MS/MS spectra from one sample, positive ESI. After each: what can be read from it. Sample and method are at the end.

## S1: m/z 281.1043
69.067 20
72.080 20 C4H10N+
81.043 20
88.018 20
93.069 20 C7H9+
107.053 20 C4H11OS+
122.065 40
123.078 100
148.083 20
150.026 20
151.028 20
222.066 20
248.977 20
265.005 20
Interpretation: [M+H]+ of C12H16N4O2S; best candidate, uncertain: Cc1ncc(Cn2c(C)c(CCO)sc2=O)c(N)n1. This scan alone may not settle the call. Confidence 0.53. The spectrum may be mixed. Retention time: 1.4 min.
Ranked candidates for C12H16N4O2S [M+H]+: 0.53 Cc1ncc(Cn2c(C)c(CCO)sc2=O)c(N)n1 | 0.47 other

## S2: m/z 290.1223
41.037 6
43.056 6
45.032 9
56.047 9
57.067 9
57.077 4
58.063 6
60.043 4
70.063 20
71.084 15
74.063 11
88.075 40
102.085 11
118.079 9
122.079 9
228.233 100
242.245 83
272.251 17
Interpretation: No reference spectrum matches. Formula: undetermined. Low-mass fragments fit 88.075 C4H10NO+, 71.084 C5H11+, 45.032 C2H5O+, 41.037 C3H5+. Retention time: 1.4 min.

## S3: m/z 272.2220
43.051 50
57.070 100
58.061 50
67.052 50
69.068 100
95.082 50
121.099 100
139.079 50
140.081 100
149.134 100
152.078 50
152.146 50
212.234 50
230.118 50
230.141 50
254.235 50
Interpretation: Tentative composition C15H30NO3+. Much of the strong signal is not assigned to this ion. The spectrum may be mixed. Retention time: 1.4 min.

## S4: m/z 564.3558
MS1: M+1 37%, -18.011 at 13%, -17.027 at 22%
89.055 20
133.083 100
133.091 20
175.096 40 C8H15O4+
177.101 20
177.114 20
221.152 40 C14H21O2+
265.166 20 C12H25O6+
547.328 40 C24H51O13+
547.345 20
564.356 20 C24H54NO13+ precursor
Interpretation: Composition C24H54NO13+; not identified further. Likely class: Organooxygen compounds. This scan alone may not settle the call. Confidence 0.98. Retention time: 1.4 min.

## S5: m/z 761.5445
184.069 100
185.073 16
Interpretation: Probably PC 32:3;O, C40H74NO9P, as [M+NH4]+. Confidence 0.81. Retention time: 1.4 min.

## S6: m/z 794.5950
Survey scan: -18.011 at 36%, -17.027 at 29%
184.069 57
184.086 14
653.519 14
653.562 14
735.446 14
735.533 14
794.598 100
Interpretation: Tentative composition C46H83NO7P+. The selected precursor is its M+2 isotope peak. Retention time: 1.4 min.

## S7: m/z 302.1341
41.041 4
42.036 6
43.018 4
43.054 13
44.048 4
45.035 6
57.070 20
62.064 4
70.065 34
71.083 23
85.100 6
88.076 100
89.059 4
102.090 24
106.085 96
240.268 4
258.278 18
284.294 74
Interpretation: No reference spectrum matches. Formula: undetermined. Low-mass fragments fit 106.085 C4H12NO2+, 88.076 C4H10NO+, 85.100 C6H13+, 70.065 C4H8N+, 57.070 C4H9+, 43.054 C3H7+. Retention time: 1.4 min.

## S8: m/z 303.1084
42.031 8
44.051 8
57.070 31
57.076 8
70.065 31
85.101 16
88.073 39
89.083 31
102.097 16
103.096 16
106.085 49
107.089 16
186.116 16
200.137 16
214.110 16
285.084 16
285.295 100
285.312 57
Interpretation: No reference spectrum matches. Formula: undetermined. Low-mass fragments fit 106.085 C4H12NO2+, 85.101 C6H13+, 70.065 C4H8N+, 57.070 C4H9+. The spectrum may be mixed. Retention time: 1.4 min.

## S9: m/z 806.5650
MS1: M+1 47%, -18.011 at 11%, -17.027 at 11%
184.076 100 C12H10NO+
747.468 13
747.529 13 C44H76O7P+
788.466 13
Interpretation: Ion C46H81NO8P+, likely [M+H]+ of C46H80NO8P; structure open. Confidence 0.81. Retention time: 1.4 min.

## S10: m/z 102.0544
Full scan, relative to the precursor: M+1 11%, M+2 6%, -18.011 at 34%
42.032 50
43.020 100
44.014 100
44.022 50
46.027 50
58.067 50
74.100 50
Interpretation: Tentative composition C4H8NO2+. This scan alone may not settle the call. Much of the strong signal is not assigned to this ion. Retention time: 1.4 min.

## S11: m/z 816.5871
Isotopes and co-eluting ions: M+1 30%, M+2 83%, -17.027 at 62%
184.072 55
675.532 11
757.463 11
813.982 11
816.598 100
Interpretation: Tentative composition C46H84NNaO7P+. This ion alone may not settle the call. Confidence 0.58. Retention time: 1.4 min.

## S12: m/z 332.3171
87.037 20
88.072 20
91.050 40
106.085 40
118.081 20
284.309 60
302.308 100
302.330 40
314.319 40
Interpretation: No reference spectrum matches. Formula: undetermined. Mass differences fit CH2O to 302.308. Low-mass fragments fit 106.085 C4H12NO2+. Retention time: 1.4 min.

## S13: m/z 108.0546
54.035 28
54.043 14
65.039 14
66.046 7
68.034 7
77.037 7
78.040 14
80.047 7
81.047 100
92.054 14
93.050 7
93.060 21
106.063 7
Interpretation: Tentative composition C5H6N3+. This ion alone may not settle the call. Much of the strong signal is not assigned to this ion. Retention time: 1.4 min.

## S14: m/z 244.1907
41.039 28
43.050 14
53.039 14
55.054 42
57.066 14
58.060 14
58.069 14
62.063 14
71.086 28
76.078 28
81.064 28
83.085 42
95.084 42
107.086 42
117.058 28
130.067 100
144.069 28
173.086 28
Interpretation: Tentative composition C13H26NO3+. Much of the strong signal is not assigned to this ion. The spectrum may be mixed. Retention time: 1.4 min.

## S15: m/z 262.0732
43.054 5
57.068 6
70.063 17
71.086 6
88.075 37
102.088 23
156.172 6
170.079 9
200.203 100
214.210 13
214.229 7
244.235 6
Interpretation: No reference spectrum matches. Formula: undetermined. Low-mass fragments fit 88.075 C4H10NO+, 71.086 C5H11+, 57.068 C4H9+. The spectrum may be mixed. Retention time: 1.4 min.

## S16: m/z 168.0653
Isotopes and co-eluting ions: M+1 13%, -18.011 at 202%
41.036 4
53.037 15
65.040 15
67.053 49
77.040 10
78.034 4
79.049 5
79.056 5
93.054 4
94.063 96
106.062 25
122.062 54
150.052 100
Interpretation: Composition C8H10NO3+; not identified further. This scan alone may not settle the call. Retention time: 1.5 min.

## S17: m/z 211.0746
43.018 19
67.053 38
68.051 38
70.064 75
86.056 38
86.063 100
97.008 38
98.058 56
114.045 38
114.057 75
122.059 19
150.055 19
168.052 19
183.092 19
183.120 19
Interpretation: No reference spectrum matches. Formula: undetermined. Low-mass fragments fit 70.064 C4H8N+, 43.018 C2H3O+. The spectrum may be mixed. Retention time: 1.5 min.

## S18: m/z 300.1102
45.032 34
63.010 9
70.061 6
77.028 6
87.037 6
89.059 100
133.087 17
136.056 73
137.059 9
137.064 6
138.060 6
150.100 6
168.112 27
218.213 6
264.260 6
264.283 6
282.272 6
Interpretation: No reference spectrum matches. Tentative formulas, best first: C10H22NO7S+ 0.09. Low-mass fragments fit 89.059 C4H9O2+, 45.032 C2H5O+. Retention time: 1.5 min.

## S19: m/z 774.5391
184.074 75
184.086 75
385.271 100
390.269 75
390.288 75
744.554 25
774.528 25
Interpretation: Tentative composition C45H77NO7P+. Likely class: Glycerophospholipids. Confidence 0.85. The spectrum may be mixed. Retention time: 1.5 min.

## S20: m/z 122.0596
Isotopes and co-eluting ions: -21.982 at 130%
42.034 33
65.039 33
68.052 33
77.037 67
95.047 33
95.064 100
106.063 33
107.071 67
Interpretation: Tentative composition C7H8NO+. May be an in-source fragment. Much of the strong signal is not assigned to this ion. Retention time: 1.5 min.

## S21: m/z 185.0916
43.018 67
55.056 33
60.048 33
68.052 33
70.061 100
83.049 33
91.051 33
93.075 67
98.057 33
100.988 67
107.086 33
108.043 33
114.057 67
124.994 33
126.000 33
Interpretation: Tentative composition C8H13N2O3+. This ion alone may not settle the call. Much of the strong signal is not assigned to this ion. Retention time: 1.5 min.

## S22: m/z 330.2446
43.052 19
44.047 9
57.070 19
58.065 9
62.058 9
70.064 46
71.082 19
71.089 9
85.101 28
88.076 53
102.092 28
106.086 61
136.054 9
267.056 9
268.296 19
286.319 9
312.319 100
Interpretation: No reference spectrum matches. Formula: undetermined. Low-mass fragments fit 106.086 C4H12NO2+, 102.092 C5H12NO+, 88.076 C4H10NO+, 85.101 C6H13+, 70.064 C4H8N+, 58.065 C3H8N+, 57.070 C4H9+. Retention time: 1.5 min.

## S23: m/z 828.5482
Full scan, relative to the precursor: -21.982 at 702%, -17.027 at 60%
769.417 9
769.456 9
769.479 18 C43H71NaO8P+
769.530 9
828.559 100 C46H80NNaO8P+ precursor
Interpretation: Tentative composition C46H80NNaO8P+. Confidence 0.64. Retention time: 1.5 min.

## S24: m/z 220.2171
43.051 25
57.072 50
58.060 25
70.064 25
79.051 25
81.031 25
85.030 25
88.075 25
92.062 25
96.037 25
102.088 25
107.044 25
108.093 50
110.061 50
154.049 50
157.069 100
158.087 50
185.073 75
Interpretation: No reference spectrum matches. Formula: undetermined. The spectrum may be mixed. Retention time: 1.5 min.

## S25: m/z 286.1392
43.052 5
55.015 5
55.058 5
57.031 9
57.036 9
57.071 9 C4H9+
70.063 9
84.056 24 C3H6N3+
85.029 9 C4H5O2+
109.071 9
109.080 14
136.080 19
136.097 9 C5H14NO3+
154.062 30 C6H8N3O2+
154.096 100 C7H12N3O+
243.081 9
243.096 9 C10H15N2O5+
268.307 9
Interpretation: Tentative composition C12H20N3O5+. Confidence 0.65. The spectrum may be mixed. Retention time: 1.5 min.

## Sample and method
Species: Homo sapiens
MS platform: ABI Sciex 6600 TripleTOF
This injection: genotype: circLARP2 knockout; strain: PLC/PRF/5 (PLC) hepatocellular carcinoma cell line; material: Cultured cells; chromatography: HILIC; ACQUITY UPLC BEH Amide (100 x 2.1mm,1.7um)
Data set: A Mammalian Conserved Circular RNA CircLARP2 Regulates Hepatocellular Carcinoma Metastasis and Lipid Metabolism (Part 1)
